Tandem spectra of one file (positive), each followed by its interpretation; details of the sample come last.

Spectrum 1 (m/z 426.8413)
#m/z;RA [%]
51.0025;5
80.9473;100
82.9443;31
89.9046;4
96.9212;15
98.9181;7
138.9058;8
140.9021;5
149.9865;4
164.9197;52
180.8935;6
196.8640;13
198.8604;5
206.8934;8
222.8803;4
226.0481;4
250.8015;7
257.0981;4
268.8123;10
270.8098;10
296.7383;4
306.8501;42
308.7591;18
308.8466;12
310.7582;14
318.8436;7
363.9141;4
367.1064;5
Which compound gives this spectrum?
Likely inorganic or metal-containing ion. Retention 36 s.

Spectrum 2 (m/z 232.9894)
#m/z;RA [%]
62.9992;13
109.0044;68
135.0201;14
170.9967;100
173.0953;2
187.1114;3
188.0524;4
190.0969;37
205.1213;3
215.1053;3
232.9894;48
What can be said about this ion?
Best ion formula, uncertain: C6H12Cl2O3P+. Retention 311 s.

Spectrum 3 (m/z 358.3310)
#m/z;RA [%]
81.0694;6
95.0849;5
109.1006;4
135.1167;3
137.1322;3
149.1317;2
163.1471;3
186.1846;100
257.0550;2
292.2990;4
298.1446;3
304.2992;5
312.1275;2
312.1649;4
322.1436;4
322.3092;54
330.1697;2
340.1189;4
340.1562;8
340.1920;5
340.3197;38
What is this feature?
C21H44NO3+; most likely C21H43NO3 as [M+H]+. No structure assigned. Retention 324 s.
Fragment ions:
  81.0694 C6H9+
  95.0849 C7H11+
  186.1846 C11H24NO+ loss of C10H20O2
  292.2990 C20H38N+ loss of CH6O3
  304.2992 C21H38N+ loss of 3 H2O
  322.3092 C21H40NO+ loss of 2 H2O
  340.3197 C21H42NO2+ loss of H2O

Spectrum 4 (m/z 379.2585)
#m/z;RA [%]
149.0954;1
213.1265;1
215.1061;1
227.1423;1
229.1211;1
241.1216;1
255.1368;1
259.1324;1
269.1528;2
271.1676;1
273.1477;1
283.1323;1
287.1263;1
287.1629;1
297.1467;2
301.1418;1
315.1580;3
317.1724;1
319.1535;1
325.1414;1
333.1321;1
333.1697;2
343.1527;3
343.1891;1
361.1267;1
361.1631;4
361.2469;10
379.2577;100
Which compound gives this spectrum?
Mass differences fit H2O to 361.2469. Low-mass fragments fit 149.0954 C10H13O+. Retention 330 s.

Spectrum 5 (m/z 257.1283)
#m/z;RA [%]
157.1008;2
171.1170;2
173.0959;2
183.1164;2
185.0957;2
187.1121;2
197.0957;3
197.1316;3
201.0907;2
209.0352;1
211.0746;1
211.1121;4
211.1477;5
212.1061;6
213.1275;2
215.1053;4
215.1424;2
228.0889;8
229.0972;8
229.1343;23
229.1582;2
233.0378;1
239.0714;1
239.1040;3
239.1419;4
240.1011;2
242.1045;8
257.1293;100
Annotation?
The ion is C15H17N2O2+. Retention 335 s.

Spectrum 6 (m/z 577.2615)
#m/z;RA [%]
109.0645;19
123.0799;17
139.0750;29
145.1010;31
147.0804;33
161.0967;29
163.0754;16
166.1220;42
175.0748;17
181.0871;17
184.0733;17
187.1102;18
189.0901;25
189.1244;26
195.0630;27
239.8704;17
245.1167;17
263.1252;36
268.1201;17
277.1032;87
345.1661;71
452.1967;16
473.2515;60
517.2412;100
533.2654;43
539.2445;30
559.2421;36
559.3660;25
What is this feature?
Low-mass fragments fit 166.1220 C10H16NO+, 145.1010 C11H13+, 139.0750 C8H11O2+, 123.0799 C8H11O+, 109.0645 C7H9O+. Retention 354 s.

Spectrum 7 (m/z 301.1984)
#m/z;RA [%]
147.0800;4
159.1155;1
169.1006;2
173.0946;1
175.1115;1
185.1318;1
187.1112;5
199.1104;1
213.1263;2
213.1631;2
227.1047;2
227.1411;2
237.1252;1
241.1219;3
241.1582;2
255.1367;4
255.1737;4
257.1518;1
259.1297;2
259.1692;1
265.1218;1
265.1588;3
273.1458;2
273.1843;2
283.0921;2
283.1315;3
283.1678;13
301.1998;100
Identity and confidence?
Low-mass fragments fit 169.1006 C13H13+. Retention 419 s.

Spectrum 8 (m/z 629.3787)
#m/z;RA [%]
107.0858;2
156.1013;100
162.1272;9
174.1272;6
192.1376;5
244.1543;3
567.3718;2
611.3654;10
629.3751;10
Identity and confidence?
Mass differences fit H2O to 611.3654. Low-mass fragments fit 174.1272 C12H16N+, 162.1272 C11H16N+, 156.1013 C8H14NO2+. Retention 422 s.

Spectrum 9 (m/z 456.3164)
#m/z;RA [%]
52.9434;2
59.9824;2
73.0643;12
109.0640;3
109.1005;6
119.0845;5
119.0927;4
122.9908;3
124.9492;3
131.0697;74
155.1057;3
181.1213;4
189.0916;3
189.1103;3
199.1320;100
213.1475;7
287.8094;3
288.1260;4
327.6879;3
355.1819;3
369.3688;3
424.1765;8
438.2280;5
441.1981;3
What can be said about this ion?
C21H46NO9+; most likely C21H42O9 as [M+NH4]+. No structure assigned. This scan alone may not settle the call. Retention 429 s.
Fragment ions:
  73.0643 C4H9O+
  109.1005 C8H13+
  119.0845 C9H11+
  131.0697 C6H11O3+
  199.1320 C11H19O3+
  213.1475 C12H21O3+

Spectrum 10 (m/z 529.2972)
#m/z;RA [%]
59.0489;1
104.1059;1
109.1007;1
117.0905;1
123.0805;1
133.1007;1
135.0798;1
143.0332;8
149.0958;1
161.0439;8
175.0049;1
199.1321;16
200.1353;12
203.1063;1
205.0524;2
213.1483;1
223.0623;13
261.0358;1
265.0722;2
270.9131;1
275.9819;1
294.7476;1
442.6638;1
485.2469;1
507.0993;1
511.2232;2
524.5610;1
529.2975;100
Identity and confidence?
Low-mass fragments fit 161.0439 C6H9O5+, 143.0332 C6H7O4+, 109.1007 C8H13+. Retention 433 s.

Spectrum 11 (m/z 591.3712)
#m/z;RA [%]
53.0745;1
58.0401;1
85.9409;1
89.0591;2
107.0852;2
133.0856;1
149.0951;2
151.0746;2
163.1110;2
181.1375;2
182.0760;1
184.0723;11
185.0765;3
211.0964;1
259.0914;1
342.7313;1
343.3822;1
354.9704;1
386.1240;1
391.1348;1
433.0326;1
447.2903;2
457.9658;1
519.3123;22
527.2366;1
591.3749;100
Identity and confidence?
Low-mass fragments fit 163.1110 C11H15O+, 149.0951 C10H13O+, 133.0856 C6H13O3+, 107.0852 C8H11+, 89.0591 C4H9O2+. Retention 464 s.

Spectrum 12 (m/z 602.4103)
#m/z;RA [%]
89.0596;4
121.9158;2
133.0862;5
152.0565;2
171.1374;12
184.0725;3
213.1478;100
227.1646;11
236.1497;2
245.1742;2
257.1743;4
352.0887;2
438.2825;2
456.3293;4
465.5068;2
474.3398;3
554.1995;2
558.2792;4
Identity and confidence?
[M+NH4]+ of C28H56O12; a weak lead is CCCCCCCC(=O)OCCOCCOCCOCCOCCOCCOCCOCCOCCOCCO or something close to it. Retention 478 s.
Candidates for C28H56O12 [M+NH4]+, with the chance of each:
  40% CCCCCCCC(=O)OCCOCCOCCOCCOCCOCCOCCOCCOCCOCCO
  19% CCCCC(CC)C(=O)OCCOCCOCCOCCOCCOCCOCCOCCOCCOCCO
  41% none of these
Fragment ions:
  89.0596 C4H9O2+
  133.0862 C6H13O3+
  171.1374 C10H19O2+
  213.1478 C12H21O3+
  456.3293 C25H46NO6+ loss of C3H14O6

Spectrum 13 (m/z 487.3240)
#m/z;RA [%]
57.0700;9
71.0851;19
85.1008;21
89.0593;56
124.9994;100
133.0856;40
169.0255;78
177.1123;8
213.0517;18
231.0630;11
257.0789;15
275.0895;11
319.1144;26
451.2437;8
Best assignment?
[M+Na]+ of C24H48O8; a weak lead is CCCCCCCCCCCC(=O)OCCOCCOCCOCCOCCOCCO or something close to it. This ion alone may not settle the call. Retention 590 s.
Fragment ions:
  57.0700 C4H9+
  71.0851 C5H11+
  85.1008 C6H13+
  89.0593 C4H9O2+
  133.0856 C6H13O3+
  177.1123 C8H17O4+

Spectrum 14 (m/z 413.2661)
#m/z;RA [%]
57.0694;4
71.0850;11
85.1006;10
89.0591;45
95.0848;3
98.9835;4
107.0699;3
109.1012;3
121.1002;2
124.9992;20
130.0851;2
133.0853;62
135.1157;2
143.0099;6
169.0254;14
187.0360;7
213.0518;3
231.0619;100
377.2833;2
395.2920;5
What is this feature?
[M+H]+ of C19H41O7P; a weak lead is 2-[2-(2-tridecoxyethoxy)ethoxy]ethyl dihydrogen phosphate, CCCCCCCCCCCCCOCCOCCOCCOP(=O)(O)O or something close to it. Likely class: Organic phosphoric acids and derivatives. Retention 600 s.
Candidates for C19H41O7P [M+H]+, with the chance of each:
  37% 2-[2-(2-tridecoxyethoxy)ethoxy]ethyl dihydrogen phosphate, CCCCCCCCCCCCCOCCOCCOCCOP(=O)(O)O
  23% CC(C)CCCCCCCCCCOCCOCCOCCOP(=O)(O)O
  3% CCCCCCCCCCCCCOP(=O)(O)OCCOCCOCCO
  37% none of these
Fragment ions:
  57.0694 C4H9+
  71.0850 C5H11+
  85.1006 C6H13+
  89.0591 C4H9O2+
  124.9992 C2H6O4P+
  133.0853 C6H13O3+
  143.0099 C2H8O5P+
  169.0254 C4H10O5P+
  187.0360 C4H12O6P+
  231.0619 C6H16O7P+ loss of C13H26

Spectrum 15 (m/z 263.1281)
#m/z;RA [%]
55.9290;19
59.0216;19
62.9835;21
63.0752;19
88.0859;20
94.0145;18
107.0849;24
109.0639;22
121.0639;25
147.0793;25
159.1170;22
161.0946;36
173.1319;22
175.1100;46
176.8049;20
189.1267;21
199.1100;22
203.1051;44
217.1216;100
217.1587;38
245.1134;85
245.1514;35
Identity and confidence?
Mass differences fit CH2O2 to 217.1216, C2H2O3 to 189.1267. Low-mass fragments fit 173.1319 C13H17+, 121.0639 C8H9O+, 109.0639 C7H9O+, 107.0849 C8H11+. Retention 960 s.

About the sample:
Source given for the study: environmental samples
Mass spectrometer: LTQ Orbitrap Elite
Study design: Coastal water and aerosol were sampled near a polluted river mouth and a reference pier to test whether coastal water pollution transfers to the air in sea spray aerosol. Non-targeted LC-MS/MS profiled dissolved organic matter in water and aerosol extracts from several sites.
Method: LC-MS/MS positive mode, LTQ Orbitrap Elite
Latitude and longitude as deposited: 32.54 N, 117.13 W
Setting: surf zone
Extract: PPL solid-phase extraction
Site: Border Field
Material: seawater or river water
Title: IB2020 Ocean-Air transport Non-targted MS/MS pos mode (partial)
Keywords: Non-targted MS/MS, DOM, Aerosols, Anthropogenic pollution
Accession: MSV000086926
